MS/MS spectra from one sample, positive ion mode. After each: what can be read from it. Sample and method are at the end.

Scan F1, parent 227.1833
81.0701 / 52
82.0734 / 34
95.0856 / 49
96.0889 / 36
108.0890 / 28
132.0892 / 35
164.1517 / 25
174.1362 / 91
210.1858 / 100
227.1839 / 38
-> Fragments with one fitting formula: 95.0856 C7H11+, 81.0701 C6H9+. Formula: undetermined. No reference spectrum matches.

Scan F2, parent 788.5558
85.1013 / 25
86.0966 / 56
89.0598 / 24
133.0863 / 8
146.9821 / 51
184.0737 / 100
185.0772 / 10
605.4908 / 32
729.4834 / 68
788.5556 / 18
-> Ion formula probably C44H80NNaO7P+. Class: Glycerophospholipids. (p = 0.89).
Peak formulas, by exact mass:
  85.1013 = C6H13+
  86.0966 = C5H12N+
  146.9821 = C2H5NaO4P+
  729.4834 = C41H71NaO7P+ loss of C3H9N
  788.5556 = precursor

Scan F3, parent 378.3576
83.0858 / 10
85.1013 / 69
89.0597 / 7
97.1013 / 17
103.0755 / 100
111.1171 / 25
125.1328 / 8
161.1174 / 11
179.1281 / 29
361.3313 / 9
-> Likely formula C21H44O4 ([M+NH4]+, ion C21H48NO4+). Class: Organooxygen compounds. (p = 0.86).
Peak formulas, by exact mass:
  83.0858 = C6H11+
  85.1013 = C6H13+
  97.1013 = C7H13+
  103.0755 = C5H11O2+
  111.1171 = C8H15+
  125.1328 = C9H17+
  161.1174 = C8H17O3+
  179.1281 = C8H19O4+ loss of C13H29N
  361.3313 = C21H45O4+ loss of NH3

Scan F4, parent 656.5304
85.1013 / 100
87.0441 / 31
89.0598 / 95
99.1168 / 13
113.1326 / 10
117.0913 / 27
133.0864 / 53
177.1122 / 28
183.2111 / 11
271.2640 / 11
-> Tentatively CCCCCCCCCCCCCCCCOCCOCCOCCOCCOCCOCCOCCOCCOCCO or a related isomer (C34H70O10, [M+NH4]+). Class: Organooxygen compounds. (p = 0.52).
Peak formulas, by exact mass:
  85.1013 = C6H13+
  87.0441 = C4H7O2+
  99.1168 = C7H15+
  113.1326 = C8H17+
  117.0913 = C6H13O2+
  183.2111 = C13H27+
  271.2640 = C17H35O2+

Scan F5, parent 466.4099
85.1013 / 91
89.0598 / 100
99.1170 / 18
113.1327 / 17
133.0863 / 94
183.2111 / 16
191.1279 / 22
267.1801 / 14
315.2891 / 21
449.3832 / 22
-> Likely formula C25H52O6 ([M+NH4]+, ion C25H56NO6+). Class: Organooxygen compounds. (p = 0.99).
Possible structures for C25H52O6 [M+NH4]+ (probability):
  0.10 CCCCCCCCCCCCCOCC(C)OCC(C)OCCOCCOCCO
  0.90 none of these
Peak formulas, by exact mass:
  85.1013 = C6H13+
  99.1170 = C7H15+
  113.1327 = C8H17+
  183.2111 = C13H27+
  191.1279 = C9H19O4+
  267.1801 = C12H27O6+ loss of C13H29N
  449.3832 = C25H53O6+ loss of NH3

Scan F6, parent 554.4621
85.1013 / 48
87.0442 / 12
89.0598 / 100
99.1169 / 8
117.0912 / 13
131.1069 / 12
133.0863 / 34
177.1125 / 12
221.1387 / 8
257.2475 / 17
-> Likely formula C29H60O8 ([M+NH4]+, ion C29H64NO8+). Class: Organooxygen compounds. (p = 0.98).
Possible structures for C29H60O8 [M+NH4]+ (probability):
  0.30 CCCCCCCCCCCCOCCOCCOCCOCCOCCOCCOCCOC(C)C
  0.06 CCCCCCCCCCCCOCCOCCOCCOCCOCCOCCOCCOCCC (in silico)
  0.64 none of these
Peak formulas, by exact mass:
  85.1013 = C6H13+
  87.0442 = C4H7O2+
  99.1169 = C7H15+
  117.0912 = C6H13O2+
  131.1069 = C7H15O2+
  257.2475 = C16H33O2+

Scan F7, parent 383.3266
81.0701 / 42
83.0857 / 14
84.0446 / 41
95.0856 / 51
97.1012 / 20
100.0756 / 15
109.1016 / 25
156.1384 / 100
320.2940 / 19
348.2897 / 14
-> Ion formula probably C22H43N2O3+. This spectrum alone may not be enough to confirm it. (p = 0.72).
Peak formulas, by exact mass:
  81.0701 = C6H9+
  83.0857 = C6H11+
  84.0446 = C4H6NO+
  95.0856 = C7H11+
  97.1012 = C7H13+
  100.0756 = C5H10NO+
  109.1016 = C8H13+
  156.1384 = C9H18NO+
  348.2897 = C22H38NO2+ loss of H2O + NH3

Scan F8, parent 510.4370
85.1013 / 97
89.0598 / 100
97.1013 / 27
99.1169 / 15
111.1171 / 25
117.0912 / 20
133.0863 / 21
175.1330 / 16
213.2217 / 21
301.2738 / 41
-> Tentatively CCCCCCCCCCCCCCCOCCOCCOCCOCCOCCOCCO or a related isomer (C27H56O7, [M+NH4]+). Class: Organooxygen compounds. (p = 0.52).
Peak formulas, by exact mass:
  85.1013 = C6H13+
  97.1013 = C7H13+
  99.1169 = C7H15+
  111.1171 = C8H15+
  117.0912 = C6H13O2+
  175.1330 = C9H19O3+
  213.2217 = C14H29O+

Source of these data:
Instrument: Q Exactive
Preparation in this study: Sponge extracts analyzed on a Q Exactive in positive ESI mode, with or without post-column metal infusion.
Method: positive mode, V/Ca/Mg infusion
Material: sponge extract
Dataset: 06102022 QE pos-mode
Accession: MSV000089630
